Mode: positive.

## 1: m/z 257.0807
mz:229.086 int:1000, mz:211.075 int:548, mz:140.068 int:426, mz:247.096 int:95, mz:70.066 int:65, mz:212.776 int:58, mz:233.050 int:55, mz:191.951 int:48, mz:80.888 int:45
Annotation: Tentative composition C15H13O4+. Confidence 0.88. Elutes at 229 s.
Annotated peaks: m/z 229.086 C14H13O3+ (loss of CO)

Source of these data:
Source: Caenorhabditis elegans
MS platform: Q Exactive HF
Preparation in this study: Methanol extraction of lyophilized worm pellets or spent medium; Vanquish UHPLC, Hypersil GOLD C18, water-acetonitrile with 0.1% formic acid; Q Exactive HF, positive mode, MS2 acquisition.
Sample: material: worm body (endo-metabolome); method: MS2 acquisition: top5; genotype: glo-1 null mutant
Project: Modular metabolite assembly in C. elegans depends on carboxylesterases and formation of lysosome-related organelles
Keywords: metabolomics, C. elegans, carboxylesterase, biosynthesis, Lysosome related organelles, Gut granules
